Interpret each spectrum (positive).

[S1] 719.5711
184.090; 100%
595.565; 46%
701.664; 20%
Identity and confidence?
Best ion formula, uncertain: C39H80N2O7P+. A better scan would help confirm this. Elutes at 1053 s.

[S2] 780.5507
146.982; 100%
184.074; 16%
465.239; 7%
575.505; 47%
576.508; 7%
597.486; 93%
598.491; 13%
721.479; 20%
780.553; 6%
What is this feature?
Mass differences fit C3H9N to 721.479. Likely formula C42H80NO8P ([M+Na]+, ion C42H80NNaO8P+). Class: Glycerophospholipids. Estimated probability 0.83. Elutes at 1157 s.

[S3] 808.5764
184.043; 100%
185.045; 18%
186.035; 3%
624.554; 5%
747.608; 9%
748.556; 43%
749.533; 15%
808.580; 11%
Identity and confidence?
Mass differences fit C2H4O2 to 748.556. Best ion formula, uncertain: C46H81NO8P+. What was isolated is the M+2 isotope of that ion. Estimated probability 0.64. Elutes at 1065 s.

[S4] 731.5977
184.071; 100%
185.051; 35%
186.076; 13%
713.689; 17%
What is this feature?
Best ion formula, uncertain: C41H82N2O6P+. What was isolated is the M+2 isotope of that ion. Elutes at 1117 s.

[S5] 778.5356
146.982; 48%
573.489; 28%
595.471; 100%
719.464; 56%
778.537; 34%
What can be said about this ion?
Mass differences fit C3H9N to 719.464. Best ion formula, uncertain: C42H78NNaO8P+. Class: Glycerophospholipids. Estimated probability 0.51. Elutes at 1046 s.

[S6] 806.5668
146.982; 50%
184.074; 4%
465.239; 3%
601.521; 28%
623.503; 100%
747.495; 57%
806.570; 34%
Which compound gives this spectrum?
Mass differences fit C3H9N to 747.495. Assigned ions: 747.495 C41H73NaO8P+, 601.521 C39H69O4+, 146.982 C2H5NaO4P+. Likely the lipid PC 36:3 (C44H82NO8P, [M+Na]+). Estimated probability 0.83. Elutes at 1150 s.

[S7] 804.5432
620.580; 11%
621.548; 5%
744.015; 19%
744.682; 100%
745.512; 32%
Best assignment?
Best ion formula, uncertain: C44H78NNaO8P+. What was isolated is the M+2 isotope of that ion. Elutes at 1048 s.

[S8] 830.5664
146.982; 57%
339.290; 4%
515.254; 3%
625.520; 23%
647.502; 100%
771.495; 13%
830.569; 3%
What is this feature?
Mass differences fit C3H9N to 771.495. Assigned ions: 771.495 C43H73NaO8P+, 146.982 C2H5NaO4P+. Likely formula C46H82NO8P ([M+Na]+, ion C46H82NNaO8P+). Class: Glycerophospholipids. Estimated probability 0.78. Elutes at 1132 s.

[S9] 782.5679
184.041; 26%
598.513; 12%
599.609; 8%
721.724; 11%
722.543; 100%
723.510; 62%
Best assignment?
Best ion formula, uncertain: C44H81NO8P+. Elutes at 1148 s.

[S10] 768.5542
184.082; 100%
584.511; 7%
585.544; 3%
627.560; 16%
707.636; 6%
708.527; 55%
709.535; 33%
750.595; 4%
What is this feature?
Best ion formula, uncertain: C43H79NO8P+. A better scan would help confirm this. Elutes at 1071 s.

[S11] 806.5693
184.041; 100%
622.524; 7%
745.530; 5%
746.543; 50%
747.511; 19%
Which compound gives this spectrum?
Best ion formula, uncertain: C46H81NO8P+. A better scan would help confirm this. Elutes at 1115 s.

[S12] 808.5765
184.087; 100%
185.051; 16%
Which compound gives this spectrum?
Best ion formula, uncertain: C46H81NO8P+. What was isolated is the M+2 isotope of that ion. Elutes at 1097 s.

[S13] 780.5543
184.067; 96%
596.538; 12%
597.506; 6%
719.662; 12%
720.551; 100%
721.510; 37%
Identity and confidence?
Best ion formula, uncertain: C44H79NO8P+. Elutes at 1059 s.

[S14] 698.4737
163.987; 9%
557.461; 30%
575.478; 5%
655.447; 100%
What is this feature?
Ion formula C36H70NNaO8P+; adduct and structure open. A better scan would help confirm this. Much of the strong signal is not assigned to this ion. Elutes at 1085 s.

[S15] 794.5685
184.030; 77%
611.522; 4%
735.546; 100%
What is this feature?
Best ion formula, uncertain: C45H81NO8P+. A better scan would help confirm this. Much of the strong signal is not assigned to this ion. Elutes at 1080 s.

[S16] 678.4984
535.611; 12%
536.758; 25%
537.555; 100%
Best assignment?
Reads as inorganic or metal-containing ion. A better scan would help confirm this. Estimated probability 0.78. Elutes at 1086 s.

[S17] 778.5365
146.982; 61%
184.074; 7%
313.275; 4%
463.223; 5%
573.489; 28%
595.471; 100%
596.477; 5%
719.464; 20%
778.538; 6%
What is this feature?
Mass differences fit C3H9N to 719.464. Main product ions: 719.464 C39H69NaO8P+, 463.223 C23H37NaO6P+, 146.982 C2H5NaO4P+. Best ion formula, uncertain: C42H78NNaO8P+. Class: Glycerophospholipids. Estimated probability 0.51. Elutes at 1077 s.

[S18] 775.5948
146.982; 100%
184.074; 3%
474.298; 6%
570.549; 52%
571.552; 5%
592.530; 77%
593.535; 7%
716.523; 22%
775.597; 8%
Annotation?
Mass differences fit C3H9N to 716.523. Best ion formula, uncertain: C42H84N2O8P+. Class: Glycerophospholipids. A better scan would help confirm this. Estimated probability 0.77. Elutes at 1163 s.

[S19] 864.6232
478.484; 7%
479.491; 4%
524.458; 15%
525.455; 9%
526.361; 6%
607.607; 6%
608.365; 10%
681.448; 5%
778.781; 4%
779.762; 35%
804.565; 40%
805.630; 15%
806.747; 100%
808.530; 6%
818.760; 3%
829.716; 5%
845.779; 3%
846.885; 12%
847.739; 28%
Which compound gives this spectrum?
Best ion formula, uncertain: C46H90NO11S+. A better scan would help confirm this. Much of the strong signal is not assigned to this ion. Elutes at 1044 s.

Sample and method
MS platform: LTQ Velos ETD
This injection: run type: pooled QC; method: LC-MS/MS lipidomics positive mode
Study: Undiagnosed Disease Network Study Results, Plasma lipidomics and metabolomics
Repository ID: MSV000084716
